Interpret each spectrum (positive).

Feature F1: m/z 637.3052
(621.310, 100)
(581.243, 69) <C29H43O8P2+ loss of C4H8>
(637.305, 68) <C33H51O8P2+ (precursor)>
(337.023, 58)
(83.050, 37) <C5H7O+>
(525.179, 35) <C25H35O8P2+>
(147.117, 29) <C11H15+>
(57.071, 26) <C4H9+>
(393.086, 21) <C15H23O8P2+>
(59.061, 15)
(433.155, 15) <C19H31O7P2+>
(469.117, 12) <C21H27O8P2+>
(239.047, 10)
(582.248, 10)
Interpretation: Ion formula probably C33H51O8P2+. Estimated probability 0.51. Retention 2.0 min.

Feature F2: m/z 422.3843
(195.123, 100) <C8H19O5+>
(89.060, 37)
(88.113, 32)
(422.386, 32) <C23H52NO5+ (precursor)>
(59.061, 31)
(377.325, 28)
(133.086, 23)
(89.116, 7)
(73.029, 6) <C3H5O2+>
(71.086, 5) <C5H11+>
(95.086, 5) <C7H11+>
(196.127, 5)
(167.157, 4)
(159.082, 4)
Interpretation: Ion formula probably C23H52NO5+. Estimated probability 0.51. Retention 2.0 min.

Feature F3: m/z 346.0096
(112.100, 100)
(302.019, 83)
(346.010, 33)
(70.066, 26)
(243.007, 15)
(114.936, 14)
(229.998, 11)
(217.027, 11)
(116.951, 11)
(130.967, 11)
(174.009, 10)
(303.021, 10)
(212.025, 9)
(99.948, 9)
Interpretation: Likely iron adduct ion: FeC10H14N2O8+. A better scan would help confirm this. Estimated probability 0.58. Retention 2.0 min.

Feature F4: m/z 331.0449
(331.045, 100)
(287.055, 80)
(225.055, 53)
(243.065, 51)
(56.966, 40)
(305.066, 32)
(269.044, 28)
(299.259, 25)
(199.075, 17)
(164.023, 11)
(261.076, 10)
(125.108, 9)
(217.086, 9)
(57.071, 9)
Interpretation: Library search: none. Formula: undetermined. Fragments with one fitting formula: 125.108 C7H13N2+, 57.071 C4H9+. Retention 2.0 min.

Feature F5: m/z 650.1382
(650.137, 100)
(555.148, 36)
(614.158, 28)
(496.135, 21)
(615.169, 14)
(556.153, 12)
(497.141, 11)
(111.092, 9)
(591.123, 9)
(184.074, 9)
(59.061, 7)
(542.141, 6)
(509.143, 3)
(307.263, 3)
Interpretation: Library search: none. Formula: undetermined. Fragments with one fitting formula: 111.092 C6H11N2+, 59.061 C2H7N2+. Retention 2.1 min.

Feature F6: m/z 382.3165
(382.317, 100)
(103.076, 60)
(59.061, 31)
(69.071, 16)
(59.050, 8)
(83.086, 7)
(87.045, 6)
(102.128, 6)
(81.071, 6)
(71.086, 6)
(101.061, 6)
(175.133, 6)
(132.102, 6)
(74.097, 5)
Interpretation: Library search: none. Candidate ion formulas, none certain: C20H40N5O2+ (93% of fragment height). Fragments with one fitting formula: 102.128 C6H16N+, 101.061 C5H9O2+, 87.045 C4H7O2+, 83.086 C6H11+, 81.071 C6H9+, 74.097 C4H12N+, 71.086 C5H11+, 69.071 C5H9+, 59.061 C2H7N2+, 59.050 C3H7O+. Retention 2.1 min.

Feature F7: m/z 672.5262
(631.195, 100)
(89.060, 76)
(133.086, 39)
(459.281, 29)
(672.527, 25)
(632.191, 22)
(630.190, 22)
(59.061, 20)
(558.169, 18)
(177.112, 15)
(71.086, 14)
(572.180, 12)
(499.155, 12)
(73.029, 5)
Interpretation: C34H74NO11+; most likely C34H70O11 as [M+NH4]+. No structure assigned. Some main peaks are unassigned, so the spectrum may be mixed. Retention 2.1 min.

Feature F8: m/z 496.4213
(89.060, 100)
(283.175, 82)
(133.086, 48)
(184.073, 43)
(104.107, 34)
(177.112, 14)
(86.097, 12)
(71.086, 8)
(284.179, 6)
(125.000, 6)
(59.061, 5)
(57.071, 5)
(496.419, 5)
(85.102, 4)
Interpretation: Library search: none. Formula: undetermined. Fragments with one fitting formula: 104.107 C5H14NO+, 89.060 C4H9O2+, 86.097 C5H12N+, 71.086 C5H11+. Often a marker: 104.107 (choline), 89.060 (polyethylene glycol unit); isomers are possible. Retention 2.1 min.

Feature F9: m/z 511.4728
(59.061, 100)
(71.086, 96) <C5H11+>
(57.071, 85) <C4H9+>
(85.102, 64) <C6H13+>
(129.055, 46) <C6H9O3+>
(101.060, 43) <C5H9O2+>
(147.065, 41) <C6H11O4+>
(111.044, 35) <C6H7O2+>
(184.073, 27)
(311.258, 24) <C19H35O3+>
(319.190, 24)
(133.101, 14) <C10H13+>
(88.113, 13)
(104.108, 11)
Interpretation: Ion formula C32H63O4+; adduct and structure open. Likely class: Fatty Acyls. Estimated probability 0.98. Retention 2.1 min.

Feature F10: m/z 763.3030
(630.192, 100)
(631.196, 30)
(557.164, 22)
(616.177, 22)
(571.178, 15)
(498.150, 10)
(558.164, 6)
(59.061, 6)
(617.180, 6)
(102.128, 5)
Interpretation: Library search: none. Formula: undetermined. Fragments with one fitting formula: 102.128 C6H16N+, 59.061 C2H7N2+. Retention 2.1 min.

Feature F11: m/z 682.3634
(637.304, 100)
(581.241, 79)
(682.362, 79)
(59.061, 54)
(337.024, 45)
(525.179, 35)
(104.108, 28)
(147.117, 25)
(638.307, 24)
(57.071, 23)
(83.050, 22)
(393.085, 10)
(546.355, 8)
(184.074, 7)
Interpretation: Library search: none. Formula: undetermined. Fragments with one fitting formula: 147.117 C11H15+, 104.108 C5H14NO+, 59.061 C2H7N2+, 57.071 C4H9+. Often a marker: 104.108 (choline); isomers are possible. Retention 2.1 min.

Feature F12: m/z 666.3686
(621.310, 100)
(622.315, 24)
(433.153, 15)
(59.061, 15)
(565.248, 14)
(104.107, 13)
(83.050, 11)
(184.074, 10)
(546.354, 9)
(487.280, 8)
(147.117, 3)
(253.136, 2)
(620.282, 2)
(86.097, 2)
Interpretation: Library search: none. Formula: undetermined. Fragments with one fitting formula: 104.107 C5H14NO+, 83.050 C5H7O+, 59.061 C2H7N2+. Retention 2.1 min.

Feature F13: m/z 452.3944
(239.149, 100) <C10H23O6+>
(89.060, 95)
(133.086, 49)
(177.112, 8)
(240.152, 6)
(151.096, 5) <C6H15O4+>
(195.123, 4)
(59.061, 2)
(71.086, 2)
(57.071, 2)
(90.064, 2)
Interpretation: Likely CCCCCCCCCCCCCCOCCOCCOCCOCCOCCO or a close isomer (C24H50O6, [M+NH4]+). Likely class: Organooxygen compounds. Estimated probability 0.75. Retention 2.2 min.
Possible structures for C24H50O6 [M+NH4]+ (probability): CCCCCCCCCCCCCCOCCOCCOCCOCCOCCO, p=0.75 | not listed, p=0.25

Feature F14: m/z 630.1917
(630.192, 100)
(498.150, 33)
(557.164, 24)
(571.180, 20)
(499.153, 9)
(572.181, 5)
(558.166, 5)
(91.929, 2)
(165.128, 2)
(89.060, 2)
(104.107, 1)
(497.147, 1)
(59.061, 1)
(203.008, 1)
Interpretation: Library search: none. Formula: undetermined. Precursor loses C5H8O4 to 498.150. Fragments with one fitting formula: 89.060 C4H9O2+. Retention 2.2 min.

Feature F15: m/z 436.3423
(149.023, 100) <C8H5O3+>
(167.034, 18) <C8H7O4+>
(71.086, 17) <C5H11+>
(89.060, 10)
(59.061, 9)
(57.071, 9) <C4H9+>
(195.122, 6)
(279.159, 5) <C16H23O4+>
(150.027, 5)
(239.149, 5)
(133.086, 3)
(113.132, 3)
Interpretation: C26H46NO4+; most likely C26H42O4 as [M+NH4]+. No structure assigned. Estimated probability 0.79. Retention 2.2 min.
Possible structures for C26H42O4 [M+NH4]+ (probability): Dinonyl phthalate, CCCCCCCCCOC(=O)c1ccccc1C(=O)OCCCCCCCCC, p=0.10 | dinonan-2-yl benzene-1,3-dicarboxylate, CCCCCCCC(C)OC(=O)c1cccc(C(=O)OC(C)CCCCCCC)c1, p=0.03 | Di(2,6-dimethyl-4-heptyl) phthalate, CC(C)CC(CC(C)C)OC(=O)c1ccccc1C(=O)OC(CC(C)C)CC(C)C, p=0.03 | not listed, p=0.84

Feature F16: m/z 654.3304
(637.305, 100) <C33H51O8P2+ loss of NH3>
(581.243, 69) <C29H43O8P2+ loss of C4H11N>
(337.023, 49)
(525.181, 43) <C25H35O8P2+>
(638.310, 29)
(393.086, 21) <C15H23O8P2+>
(147.117, 19) <C11H15+>
(83.050, 18) <C5H7O+>
(57.071, 17) <C4H9+>
(582.245, 16)
(469.120, 9) <C21H27O8P2+>
(526.183, 9)
(239.047, 7)
(91.936, 4)
Interpretation: [M+NH4]+ of C33H50O8P2; best candidate, uncertain: CC(C)(C)c1ccc(OP2(=O)OCC3(CO2)COP(=O)(Oc2ccc(C(C)(C)C)cc2C(C)(C)C)OC3)c(C(C)(C)C)c1. Estimated probability 0.64. Retention 2.2 min.
Possible structures for C33H50O8P2 [M+NH4]+ (probability): CC(C)(C)c1ccc(OP2(=O)OCC3(CO2)COP(=O)(Oc2ccc(C(C)(C)C)cc2C(C)(C)C)OC3)c(C(C)(C)C)c1, p=0.64 | not listed, p=0.36

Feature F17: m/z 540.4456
(89.060, 100)
(327.201, 79) <C14H31O8+>
(133.086, 58)
(59.061, 14)
(540.449, 13) <C28H62NO8+ (precursor)>
(177.112, 12)
(328.204, 9)
(523.422, 7) <C28H59O8+ loss of NH3>
(198.090, 4)
(71.086, 4) <C5H11+>
(57.071, 3)
(87.045, 3)
(239.149, 3)
(90.064, 3)
Interpretation: Tentatively CCCCCCCCCCCCCCOCCOCCOCCOCCOCCOCCOCCO or a related isomer (C28H58O8, [M+NH4]+). Likely class: Organooxygen compounds. Estimated probability 0.60. Retention 2.2 min.
Possible structures for C28H58O8 [M+NH4]+ (probability): CCCCCCCCCCCCCCOCCOCCOCCOCCOCCOCCOCCO, p=0.60 | not listed, p=0.40

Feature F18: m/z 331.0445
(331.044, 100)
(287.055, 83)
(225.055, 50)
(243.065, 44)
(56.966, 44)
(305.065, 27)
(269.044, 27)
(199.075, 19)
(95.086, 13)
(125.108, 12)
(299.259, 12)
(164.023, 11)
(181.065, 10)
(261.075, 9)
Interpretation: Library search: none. Formula: undetermined. Precursor loses CO2 to 287.055. Fragments with one fitting formula: 125.108 C7H13N2+, 95.086 C7H11+. Retention 2.2 min.

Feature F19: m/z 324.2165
(149.023, 100) <C8H5O3+>
(205.086, 16)
(150.027, 6)
(57.071, 3)
Interpretation: Tentatively 2-O-(3-methylbutyl) 1-O-pentyl benzene-1,2-dicarboxylate, CCCCCOC(=O)c1ccccc1C(=O)OCCC(C)C or a related isomer (C18H26O4, [M+NH4]+). Likely class: Benzene and substituted derivatives. Estimated probability 0.51. Retention 2.2 min.

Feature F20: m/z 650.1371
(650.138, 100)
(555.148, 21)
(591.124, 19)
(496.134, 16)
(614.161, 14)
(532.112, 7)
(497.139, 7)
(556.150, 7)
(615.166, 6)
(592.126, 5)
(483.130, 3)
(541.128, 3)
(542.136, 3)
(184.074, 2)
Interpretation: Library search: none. Formula: undetermined. Precursor loses HCl to 614.161. Retention 2.2 min.

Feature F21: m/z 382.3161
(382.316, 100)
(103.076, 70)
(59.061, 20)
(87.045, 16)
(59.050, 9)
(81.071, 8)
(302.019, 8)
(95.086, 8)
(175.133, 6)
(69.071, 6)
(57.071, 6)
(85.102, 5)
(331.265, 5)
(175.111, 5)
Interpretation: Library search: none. Candidate ion formulas, none certain: C20H40N5O2+ (83% of fragment height). Fragments with one fitting formula: 95.086 C7H11+, 87.045 C4H7O2+, 85.102 C6H13+, 81.071 C6H9+, 69.071 C5H9+, 59.061 C2H7N2+, 59.050 C3H7O+, 57.071 C4H9+. Retention 2.2 min.

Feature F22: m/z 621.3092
(621.310, 100) <C33H51O7P2+ (precursor)>
(565.245, 16)
(223.052, 15)
(279.115, 11)
(57.071, 9) <C4H9+>
(159.081, 8) <C11H11O+>
(241.063, 8) <C11H14O4P+>
(59.061, 7)
(175.016, 7) <C6H8O4P+>
(335.177, 4)
(184.073, 3) <C9H12O4+•>
(566.246, 3)
(147.117, 3) <C11H15+>
(231.079, 2) <C10H16O4P+>
Interpretation: Ion formula probably C33H51O7P2+. Estimated probability 0.72. Retention 2.3 min.
Possible structures for C33H50O7P2 [M+H]+ (probability): CC(C)(C)c1ccc(OP2OCC3(CO2)COP(=O)(Oc2ccc(C(C)(C)C)cc2C(C)(C)C)OC3)c(C(C)(C)C)c1, p=0.11 | CC(C)(C)c1ccc(OP2(=O)OCC3(CO2)COP(=O)(c2ccc(C(C)(C)C)cc2C(C)(C)C)OC3)c(C(C)(C)C)c1 (in silico), p=0.03 | not listed, p=0.86

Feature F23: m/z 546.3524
(104.108, 100) <C5H14NO+>
(546.353, 60) <C26H54NNaO7P+ (precursor)>
(487.280, 53) <C23H45NaO7P+ loss of C3H9N>
(86.097, 23) <C5H12N+>
(59.061, 21)
(146.982, 19) <C2H5NaO4P+>
(341.305, 9) <C21H41O3+>
(488.282, 7)
(184.073, 5)
(88.113, 3)
(105.111, 3)
(60.082, 3)
(71.086, 3)
(57.071, 3)
Interpretation: C26H54NNaO7P+; most likely C26H54NO7P as [M+Na]+. No structure assigned. Likely class: Glycerophospholipids. Estimated probability 0.98. Retention 2.3 min.

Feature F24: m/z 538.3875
(198.089, 100) <C6H17NO4P+>
(538.387, 48) <C27H57NO7P+ (precursor)>
(59.061, 30)
(104.107, 29) <C5H14NO+>
(86.097, 29) <C5H12N+>
(139.016, 23) <C3H8O4P+>
(60.082, 7) <C3H10N+>
(184.073, 7) <C5H15NO4P+>
(341.305, 5) <C21H41O3+>
(74.097, 3)
(199.093, 3)
(71.086, 2)
(71.074, 2)
Interpretation: C27H57NO7P+; most likely C27H56NO7P as [M+H]+. No structure assigned. Likely class: Glycerophospholipids. Estimated probability 0.86. Retention 2.3 min.
Possible structures (probability): CCCCCCCCCCCCCCCCOCC(COP(=O)(OC)OCC[N+](C)(C)C)OC(C)=O as [M]+, p=0.12 | CCCCCCCCCCCCCCCCCC(=O)OCC(O)COP(=O)([O-])OCCC[N+](C)(C)C as [M+H]+, p=0.05 | CCCCCCCCCCCCCCCCCC(=O)OCC(COP(=O)(O)OCC[N+](C)(C)C)OC as [M+H]+, p=0.03 | not listed, p=0.80

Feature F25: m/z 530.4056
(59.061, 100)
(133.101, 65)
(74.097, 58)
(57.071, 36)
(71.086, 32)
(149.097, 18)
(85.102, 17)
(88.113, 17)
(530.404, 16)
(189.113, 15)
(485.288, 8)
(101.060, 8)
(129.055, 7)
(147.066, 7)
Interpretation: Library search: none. Formula: undetermined. Fragments with one fitting formula: 133.101 C10H13+, 101.060 C5H9O2+, 88.113 C5H14N+, 85.102 C6H13+, 74.097 C4H12N+, 71.086 C5H11+, 59.061 C2H7N2+, 57.071 C4H9+. Retention 2.3 min.

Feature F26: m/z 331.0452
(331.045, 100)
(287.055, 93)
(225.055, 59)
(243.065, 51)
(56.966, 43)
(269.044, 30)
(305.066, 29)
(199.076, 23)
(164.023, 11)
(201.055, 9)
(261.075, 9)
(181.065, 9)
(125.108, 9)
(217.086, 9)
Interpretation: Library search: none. Formula: undetermined. Fragments with one fitting formula: 125.108 C7H13N2+. Retention 2.3 min.

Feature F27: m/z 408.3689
(195.123, 100) <C8H19O5+>
(89.060, 68)
(133.086, 29)
(59.061, 7)
(391.342, 7) <C22H47O5+ loss of NH3>
(196.127, 6)
(151.097, 6) <C6H15O4+>
(177.113, 5)
(107.071, 5) <C4H11O3+>
(71.086, 3)
Interpretation: Tentatively 2-[2-[2-(2-tetradecoxyethoxy)ethoxy]ethoxy]ethanol, CCCCCCCCCCCCCCOCCOCCOCCOCCO or a related isomer (C22H46O5, [M+NH4]+). Estimated probability 0.63. Retention 2.4 min.
Possible structures for C22H46O5 [M+NH4]+ (probability): 2-[2-[2-(2-tetradecoxyethoxy)ethoxy]ethoxy]ethanol, CCCCCCCCCCCCCCOCCOCCOCCOCCO, p=0.63 | not listed, p=0.37

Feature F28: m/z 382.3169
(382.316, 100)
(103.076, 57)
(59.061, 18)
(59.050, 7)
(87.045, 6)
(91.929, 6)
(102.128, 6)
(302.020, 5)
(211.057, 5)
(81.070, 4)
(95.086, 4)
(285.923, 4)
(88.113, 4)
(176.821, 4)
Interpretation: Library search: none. Candidate ion formulas, none certain: C20H40N5O2+ (61% of fragment height). Fragments with one fitting formula: 102.128 C6H16N+, 95.086 C7H11+, 88.113 C5H14N+, 87.045 C4H7O2+, 81.070 C6H9+, 59.061 C2H7N2+, 59.050 C3H7O+. Retention 2.4 min.

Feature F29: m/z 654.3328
(637.340, 100)
(165.031, 68) <C5H10O4P+>
(353.187, 45) <C19H30O4P+>
(581.256, 29)
(337.023, 23)
(638.340, 21)
(147.117, 16) <C11H15+>
(241.062, 16) <C11H14O4P+>
(297.125, 16) <C15H22O4P+>
(525.184, 14) <C25H35O8P2+>
(57.071, 12) <C4H9+>
(59.061, 10)
(83.050, 10) <C5H7O+>
(393.087, 9) <C15H23O8P2+>
Interpretation: Ion formula probably C33H54NO8P2+. A better scan would help confirm this. Estimated probability 0.72. Retention 2.4 min.
Possible structures for C33H50O8P2 [M+NH4]+ (probability): CC(C)(C)c1ccc(OP2(=O)OCC3(CO2)COP(=O)(Oc2ccc(C(C)(C)C)cc2C(C)(C)C)OC3)c(C(C)(C)C)c1, p=0.34 | not listed, p=0.66

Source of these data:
Species: Homo sapiens
Study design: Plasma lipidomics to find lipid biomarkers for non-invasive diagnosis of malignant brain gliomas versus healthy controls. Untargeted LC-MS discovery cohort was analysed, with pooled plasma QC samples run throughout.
Material: plasma
Extract: chloroform/methanol (2:1)
Dataset: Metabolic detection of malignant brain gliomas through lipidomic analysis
Keywords: Malignant brain gliomas, Lipidomics
MassIVE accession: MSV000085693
